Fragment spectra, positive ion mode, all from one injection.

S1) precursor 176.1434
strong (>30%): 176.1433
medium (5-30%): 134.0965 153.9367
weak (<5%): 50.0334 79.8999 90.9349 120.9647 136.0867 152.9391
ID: Tentative composition C12H18N+. (p = 0.85). tR 621 s.
Peaks: 134.0965: C9H12N+ (loss of C3H6); 176.1433: precursor

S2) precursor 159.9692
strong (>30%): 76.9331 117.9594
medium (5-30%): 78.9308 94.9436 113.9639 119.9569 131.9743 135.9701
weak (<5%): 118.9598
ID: Likely inorganic or metal-containing ion. (p = 0.80). tR 622 s.

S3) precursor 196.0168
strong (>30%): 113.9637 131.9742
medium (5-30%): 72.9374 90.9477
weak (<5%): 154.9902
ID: Likely inorganic or metal-containing ion. (p = 0.80). tR 621 s.

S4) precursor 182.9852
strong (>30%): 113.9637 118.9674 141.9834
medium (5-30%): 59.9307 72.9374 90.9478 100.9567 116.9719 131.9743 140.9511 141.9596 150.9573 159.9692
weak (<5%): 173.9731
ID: Likely inorganic or metal-containing ion. (p = 0.80). tR 617 s.

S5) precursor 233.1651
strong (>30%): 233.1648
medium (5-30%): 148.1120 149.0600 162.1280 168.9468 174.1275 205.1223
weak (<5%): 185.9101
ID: Composition C14H21N2O+; not identified further. This scan alone may not settle the call. tR 618 s.

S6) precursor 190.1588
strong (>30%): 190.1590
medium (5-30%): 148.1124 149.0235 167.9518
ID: Tentative composition C13H20N+. (p = 0.87). tR 616 s.
Peaks: 148.1124: C10H14N+ (loss of C3H6); 190.1590: precursor

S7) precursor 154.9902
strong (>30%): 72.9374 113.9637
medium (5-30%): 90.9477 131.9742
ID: Likely inorganic or metal-containing ion. (p = 0.80). tR 616 s.

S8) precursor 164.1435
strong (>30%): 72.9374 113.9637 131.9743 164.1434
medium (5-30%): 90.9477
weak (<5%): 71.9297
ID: Likely inorganic or metal-containing ion. (p = 0.80). tR 621 s.

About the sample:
Acquired on: Q Exactive
Study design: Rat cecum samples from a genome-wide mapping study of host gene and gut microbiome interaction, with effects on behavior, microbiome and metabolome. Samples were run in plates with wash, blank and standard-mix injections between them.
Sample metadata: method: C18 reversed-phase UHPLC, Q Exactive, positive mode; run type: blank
Data set: SEED - Rat Cecum
Repository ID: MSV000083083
